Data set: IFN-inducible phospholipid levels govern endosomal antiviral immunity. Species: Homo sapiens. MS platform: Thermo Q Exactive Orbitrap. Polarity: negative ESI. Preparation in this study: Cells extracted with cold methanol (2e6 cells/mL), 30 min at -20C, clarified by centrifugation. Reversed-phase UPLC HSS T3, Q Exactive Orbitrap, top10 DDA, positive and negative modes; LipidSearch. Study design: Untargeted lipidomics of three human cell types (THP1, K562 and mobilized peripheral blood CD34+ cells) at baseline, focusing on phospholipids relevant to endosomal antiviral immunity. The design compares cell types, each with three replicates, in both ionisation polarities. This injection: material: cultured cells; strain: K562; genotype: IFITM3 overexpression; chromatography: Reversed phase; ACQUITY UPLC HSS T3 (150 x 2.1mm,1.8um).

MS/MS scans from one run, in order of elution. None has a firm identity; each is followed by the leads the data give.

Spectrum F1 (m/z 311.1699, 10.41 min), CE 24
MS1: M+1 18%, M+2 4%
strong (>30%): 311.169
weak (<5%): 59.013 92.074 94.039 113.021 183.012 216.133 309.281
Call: Ion formula probably C17H27O3S-. This spectrum alone may not be enough to confirm it.

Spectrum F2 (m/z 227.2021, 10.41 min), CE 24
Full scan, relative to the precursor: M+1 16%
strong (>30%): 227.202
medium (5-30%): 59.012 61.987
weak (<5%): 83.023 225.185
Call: Ion formula probably C14H27O2-. A better scan would help confirm this.

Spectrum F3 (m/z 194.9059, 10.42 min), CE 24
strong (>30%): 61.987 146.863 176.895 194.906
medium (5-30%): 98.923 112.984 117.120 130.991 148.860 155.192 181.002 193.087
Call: Reads as inorganic or metal-containing ion. Confidence 0.80.

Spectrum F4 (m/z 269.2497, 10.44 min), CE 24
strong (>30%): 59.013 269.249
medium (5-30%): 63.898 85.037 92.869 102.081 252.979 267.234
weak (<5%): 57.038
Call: The ion is C17H33O2-. A better scan would help confirm this. The spectrum may be mixed.

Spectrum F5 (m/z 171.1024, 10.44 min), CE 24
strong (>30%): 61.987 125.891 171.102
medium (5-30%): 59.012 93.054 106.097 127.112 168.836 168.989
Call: Mass differences fit CO2 to 127.112. Formula: undetermined. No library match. The spectrum may be mixed.

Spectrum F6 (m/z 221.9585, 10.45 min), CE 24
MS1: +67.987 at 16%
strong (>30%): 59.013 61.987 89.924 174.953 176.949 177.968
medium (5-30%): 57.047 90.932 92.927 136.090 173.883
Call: Reads as inorganic or metal-containing ion. Confidence 0.80.

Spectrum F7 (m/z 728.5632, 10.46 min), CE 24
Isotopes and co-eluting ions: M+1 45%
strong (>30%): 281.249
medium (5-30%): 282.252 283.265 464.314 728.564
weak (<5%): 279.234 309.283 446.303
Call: C41H79NO7P-; most likely C41H80NO7P as [M-H]-. No structure assigned. Likely class: Glycerophospholipids. Confidence 0.95.
Assigned peaks: 728.564 C41H79NO7P- (precursor); 464.314 C23H47NO6P-; 309.283 C20H37O2-; 283.265 C18H35O2-; 281.249 C18H33O2-

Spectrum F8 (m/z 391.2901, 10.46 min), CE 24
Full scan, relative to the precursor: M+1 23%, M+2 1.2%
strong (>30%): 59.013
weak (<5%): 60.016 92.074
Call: Candidate ion formulas, none certain: C21H43O4S- (score 0.18, explains 60%). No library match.

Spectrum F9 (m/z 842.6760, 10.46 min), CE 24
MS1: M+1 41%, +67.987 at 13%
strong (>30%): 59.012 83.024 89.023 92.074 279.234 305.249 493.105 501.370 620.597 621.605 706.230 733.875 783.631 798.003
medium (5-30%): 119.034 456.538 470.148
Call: C48H92NO10-; most likely C48H93NO10 as [M-H]-. No structure assigned. Confidence 0.74.
Assigned peaks: 783.631 C46H87O9- loss of C2H5NO; 620.597 C40H78NO3-; 305.249 C20H33O2-; 279.234 C18H31O2-; 119.034 C4H7O4-; 89.023 C3H5O3-; 59.012 C2H3O2-

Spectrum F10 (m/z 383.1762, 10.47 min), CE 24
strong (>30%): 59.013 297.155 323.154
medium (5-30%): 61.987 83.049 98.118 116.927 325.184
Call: Mass differences fit C2H4O2 to 323.154. Candidate ion formulas, none certain: C25H23N2O2- (score 0.32, explains 71%). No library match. The spectrum may be mixed.

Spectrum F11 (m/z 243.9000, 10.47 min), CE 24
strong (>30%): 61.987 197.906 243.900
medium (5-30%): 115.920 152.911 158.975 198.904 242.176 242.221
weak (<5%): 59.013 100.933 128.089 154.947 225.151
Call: Reads as inorganic or metal-containing ion. Confidence 0.80.

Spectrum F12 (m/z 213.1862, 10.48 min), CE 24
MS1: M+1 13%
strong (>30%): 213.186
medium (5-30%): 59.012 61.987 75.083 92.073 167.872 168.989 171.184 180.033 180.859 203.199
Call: Formula: undetermined. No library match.

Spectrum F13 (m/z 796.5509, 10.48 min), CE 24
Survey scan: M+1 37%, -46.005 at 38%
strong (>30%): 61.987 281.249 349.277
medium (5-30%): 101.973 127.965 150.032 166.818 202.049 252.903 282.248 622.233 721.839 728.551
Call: Ion formula probably C42H80NNaO9P-. Likely class: Glycerophospholipids. Another ion of the same compound would help confirm this. Confidence 0.83.
Assigned peaks: 349.277 C22H37O3-

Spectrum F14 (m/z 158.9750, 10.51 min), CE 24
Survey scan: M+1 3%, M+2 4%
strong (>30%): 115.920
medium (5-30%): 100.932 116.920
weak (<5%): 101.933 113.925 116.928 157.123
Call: Reads as inorganic or metal-containing ion. Confidence 0.80.

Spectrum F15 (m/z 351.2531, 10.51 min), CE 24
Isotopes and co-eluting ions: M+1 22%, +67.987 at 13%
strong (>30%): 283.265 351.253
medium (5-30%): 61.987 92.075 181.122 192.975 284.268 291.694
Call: Ion formula probably C21H35O4-. Confidence 0.51.
Assigned peaks: 351.253 C21H35O4- (precursor); 181.122 C11H17O2-
